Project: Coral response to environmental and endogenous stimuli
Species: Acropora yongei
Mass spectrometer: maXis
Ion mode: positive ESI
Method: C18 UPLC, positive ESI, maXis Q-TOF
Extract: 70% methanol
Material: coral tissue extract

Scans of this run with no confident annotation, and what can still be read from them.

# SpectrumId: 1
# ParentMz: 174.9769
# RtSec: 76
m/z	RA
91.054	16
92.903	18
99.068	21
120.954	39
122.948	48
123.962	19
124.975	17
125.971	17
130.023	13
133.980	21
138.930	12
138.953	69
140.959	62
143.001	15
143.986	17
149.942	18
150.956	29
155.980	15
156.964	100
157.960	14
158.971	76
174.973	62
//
Reads as inorganic or metal-containing ion. Estimated probability 0.80.

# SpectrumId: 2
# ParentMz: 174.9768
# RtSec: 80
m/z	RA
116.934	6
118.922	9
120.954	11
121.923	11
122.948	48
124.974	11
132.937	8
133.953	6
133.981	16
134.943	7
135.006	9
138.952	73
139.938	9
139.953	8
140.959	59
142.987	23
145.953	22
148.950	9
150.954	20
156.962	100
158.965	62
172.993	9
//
Reads as inorganic or metal-containing ion. Estimated probability 0.80.

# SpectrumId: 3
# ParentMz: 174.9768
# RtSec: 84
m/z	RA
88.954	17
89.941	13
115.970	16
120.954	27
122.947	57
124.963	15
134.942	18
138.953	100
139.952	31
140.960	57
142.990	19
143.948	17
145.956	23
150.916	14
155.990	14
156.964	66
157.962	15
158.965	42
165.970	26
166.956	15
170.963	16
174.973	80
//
Reads as inorganic or metal-containing ion. Estimated probability 0.80.

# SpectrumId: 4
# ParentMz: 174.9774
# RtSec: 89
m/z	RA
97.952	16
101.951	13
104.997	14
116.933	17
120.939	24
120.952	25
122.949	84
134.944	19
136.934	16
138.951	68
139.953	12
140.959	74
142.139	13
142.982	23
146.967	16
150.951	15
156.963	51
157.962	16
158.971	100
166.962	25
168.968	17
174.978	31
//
Reads as inorganic or metal-containing ion. Estimated probability 0.80.

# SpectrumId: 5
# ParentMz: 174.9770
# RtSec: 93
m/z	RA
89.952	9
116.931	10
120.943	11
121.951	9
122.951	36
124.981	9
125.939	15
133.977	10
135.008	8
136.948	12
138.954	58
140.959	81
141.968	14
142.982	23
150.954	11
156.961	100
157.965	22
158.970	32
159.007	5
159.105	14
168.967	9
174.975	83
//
Reads as inorganic or metal-containing ion. Estimated probability 0.80.

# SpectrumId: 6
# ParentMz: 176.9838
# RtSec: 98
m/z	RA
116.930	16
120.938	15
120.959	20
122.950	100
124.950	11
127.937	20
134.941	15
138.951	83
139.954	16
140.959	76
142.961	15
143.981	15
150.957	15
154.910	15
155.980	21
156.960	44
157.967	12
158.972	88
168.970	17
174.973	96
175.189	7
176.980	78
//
Reads as inorganic or metal-containing ion. Estimated probability 0.80.

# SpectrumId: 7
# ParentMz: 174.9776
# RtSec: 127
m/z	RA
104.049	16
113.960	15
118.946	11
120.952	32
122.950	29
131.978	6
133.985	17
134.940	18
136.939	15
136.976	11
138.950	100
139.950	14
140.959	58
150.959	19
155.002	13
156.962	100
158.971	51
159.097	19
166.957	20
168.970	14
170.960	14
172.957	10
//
Reads as inorganic or metal-containing ion. Estimated probability 0.80.

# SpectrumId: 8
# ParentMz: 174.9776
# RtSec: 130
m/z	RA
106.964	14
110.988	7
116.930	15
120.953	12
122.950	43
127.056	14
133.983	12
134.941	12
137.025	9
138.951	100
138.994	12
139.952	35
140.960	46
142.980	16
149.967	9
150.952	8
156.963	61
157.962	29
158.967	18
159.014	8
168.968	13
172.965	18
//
Reads as inorganic or metal-containing ion. Estimated probability 0.80.
